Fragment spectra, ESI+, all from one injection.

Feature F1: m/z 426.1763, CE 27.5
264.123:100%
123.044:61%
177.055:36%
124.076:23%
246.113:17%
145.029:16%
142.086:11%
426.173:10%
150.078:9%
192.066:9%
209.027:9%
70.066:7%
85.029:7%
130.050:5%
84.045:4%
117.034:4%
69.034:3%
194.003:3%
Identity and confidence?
Likely formula C20H27NO9 ([M+H]+, ion C20H28NO9+). Confidence 0.83.
Fragment ions: 70.066 C4H8N+; 84.045 C4H6NO+; 85.029 C4H5O2+; 123.044 C7H7O2+; 124.076 C7H10NO+; 130.050 C5H8NO3+; 142.086 C7H12NO2+; 145.029 C9H5O2+; 177.055 C10H9O3+; 192.066 C10H10NO3+; 246.113 C14H16NO3+; 264.123 C14H18NO4+; 426.173 C20H28NO9+ precursor

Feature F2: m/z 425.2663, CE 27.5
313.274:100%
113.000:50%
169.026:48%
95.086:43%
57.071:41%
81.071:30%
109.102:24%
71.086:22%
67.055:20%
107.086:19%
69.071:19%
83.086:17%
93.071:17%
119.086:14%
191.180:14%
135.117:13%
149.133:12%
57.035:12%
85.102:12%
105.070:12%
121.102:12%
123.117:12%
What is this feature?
[M+H]+ of C20H41O7P; a weak lead is CCCCCCCCCCCCCCCC(=O)OCC(O)COP(=O)(O)OC or something close to it. Class: Glycerophospholipids. Confidence 0.63.
Candidates for C20H41O7P [M+H]+, with the chance of each: 0.63 CCCCCCCCCCCCCCCC(=O)OCC(O)COP(=O)(O)OC; 0.03 CCCCCCCCCCCCCCCC(=O)OC(CO)COP(=O)(O)OC (in silico); 0.34 something else
Fragment ions: 57.035 C3H5O+; 57.071 C4H9+; 67.055 C5H7+; 69.071 C5H9+; 71.086 C5H11+; 81.071 C6H9+; 83.086 C6H11+; 85.102 C6H13+; 93.071 C7H9+; 95.086 C7H11+; 105.070 C8H9+; 107.086 C8H11+; 109.102 C8H13+; 113.000 CH6O4P+; 119.086 C9H11+; 121.102 C9H13+; 123.117 C9H15+; 135.117 C10H15+; 149.133 C11H17+; 169.026 C4H10O5P+; 191.180 C14H23+; 313.274 C19H37O3+

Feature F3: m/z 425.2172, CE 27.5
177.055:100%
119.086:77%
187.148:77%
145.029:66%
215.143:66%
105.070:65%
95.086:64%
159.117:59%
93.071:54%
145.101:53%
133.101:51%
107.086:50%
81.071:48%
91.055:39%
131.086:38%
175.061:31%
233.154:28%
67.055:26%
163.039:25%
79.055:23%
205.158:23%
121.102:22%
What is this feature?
Low-mass fragments fit 159.117 C12H15+, 145.101 C11H13+, 133.101 C10H13+, 131.086 C10H11+, 121.102 C9H13+, 119.086 C9H11+, 107.086 C8H11+, 105.070 C8H9+, 95.086 C7H11+, 93.071 C7H9+, 91.055 C7H7+.

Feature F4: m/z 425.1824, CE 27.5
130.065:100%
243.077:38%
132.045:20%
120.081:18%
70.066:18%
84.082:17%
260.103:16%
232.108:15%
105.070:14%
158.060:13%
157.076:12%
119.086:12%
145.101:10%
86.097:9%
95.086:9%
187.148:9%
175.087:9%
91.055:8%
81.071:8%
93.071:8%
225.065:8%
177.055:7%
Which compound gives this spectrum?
Candidate ion formulas, none certain: C22H25N4O5+ 0.69. If right, neutral C22H24N4O5, [M+H]+. Under C22H25N4O5+: main product ions: 260.103 C13H14N3O3+, 243.077 C13H11N2O3+, 232.108 C12H14N3O2+, 225.065 C13H9N2O2+, 187.148 C14H19+, 177.055 C10H9O3+, 175.087 C10H11N2O+, 158.060 C10H8NO+, 157.076 C10H9N2+, 145.101 C11H13+, 132.045 C8H6NO+, 130.065 C9H8N+, 120.081 C8H10N+, 119.086 C9H11+, 105.070 C8H9+, 95.086 C7H11+, 93.071 C7H9+, 91.055 C7H7+, 86.097 C5H12N+, 84.082 C5H10N+, 81.071 C6H9+, 70.066 C4H8N+.

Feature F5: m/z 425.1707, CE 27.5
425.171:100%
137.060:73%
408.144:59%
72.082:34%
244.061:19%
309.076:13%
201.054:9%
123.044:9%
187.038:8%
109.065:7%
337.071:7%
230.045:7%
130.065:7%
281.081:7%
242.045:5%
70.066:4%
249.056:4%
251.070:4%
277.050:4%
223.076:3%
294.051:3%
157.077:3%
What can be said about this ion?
Best ion formula, uncertain: C23H25N2O6+. Confidence 0.80.
Fragment ions: 70.066 C4H8N+; 72.082 C4H10N+; 109.065 C7H9O+; 123.044 C7H7O2+; 130.065 C9H8N+; 137.060 C8H9O2+; 157.077 C10H9N2+; 187.038 C11H7O3+; 201.054 C12H9O3+; 223.076 C15H11O2+; 230.045 C12H8NO4+; 242.045 C13H8NO4+; 244.061 C13H10NO4+; 249.056 C16H9O3+; 251.070 C16H11O3+; 277.050 C17H9O4+; 281.081 C17H13O4+; 309.076 C18H13O5+; 337.071 C19H13O6+ loss of C4H12N2; 408.144 C23H22NO6+ loss of NH3; 425.171 C23H25N2O6+ precursor

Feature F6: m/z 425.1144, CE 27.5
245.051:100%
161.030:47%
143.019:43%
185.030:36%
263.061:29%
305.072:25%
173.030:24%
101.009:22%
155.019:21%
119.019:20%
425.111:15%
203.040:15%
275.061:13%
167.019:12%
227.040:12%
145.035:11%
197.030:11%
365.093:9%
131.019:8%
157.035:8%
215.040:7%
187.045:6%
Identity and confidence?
Precursor loses C6H10O5 to 263.061, C6H12O6 to 245.051, C12H20O10 to 101.009. Candidate ion formulas, none certain: C20H22N2NaO5S+ 0.11.

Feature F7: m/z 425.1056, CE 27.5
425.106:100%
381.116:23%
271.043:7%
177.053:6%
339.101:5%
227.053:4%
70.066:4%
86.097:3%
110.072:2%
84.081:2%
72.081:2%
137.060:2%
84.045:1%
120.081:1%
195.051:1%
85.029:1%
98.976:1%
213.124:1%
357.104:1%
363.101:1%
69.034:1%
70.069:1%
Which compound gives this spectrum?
Precursor loses CO2 to 381.116. Low-mass fragments fit 110.072 C5H8N3+, 84.081 C5H10N+, 84.045 C4H6NO+.

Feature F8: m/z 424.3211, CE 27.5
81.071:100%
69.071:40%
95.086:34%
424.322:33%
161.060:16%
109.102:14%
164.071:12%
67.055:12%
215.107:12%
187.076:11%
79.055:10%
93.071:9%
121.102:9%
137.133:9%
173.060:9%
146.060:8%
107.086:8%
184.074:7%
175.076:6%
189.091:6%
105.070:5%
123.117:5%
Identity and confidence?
Best ion formula, uncertain: C28H42NO2+. Confidence 0.79.
Fragment ions: 67.055 C5H7+; 69.071 C5H9+; 79.055 C6H7+; 81.071 C6H9+; 93.071 C7H9+; 95.086 C7H11+; 105.070 C8H9+; 107.086 C8H11+; 109.102 C8H13+; 121.102 C9H13+; 123.117 C9H15+; 137.133 C10H17+; 146.060 C9H8NO+; 161.060 C10H9O2+; 164.071 C9H10NO2+; 173.060 C11H9O2+; 175.076 C11H11O2+; 187.076 C12H11O2+; 189.091 C12H13O2+; 215.107 C14H15O2+; 424.322 C28H42NO2+ precursor

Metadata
Study organism: Bassia scoparia
Instrument: Q Exactive
Data set: Reference metabolome of Bassia scoparia, several tissues, redundant spectra removed
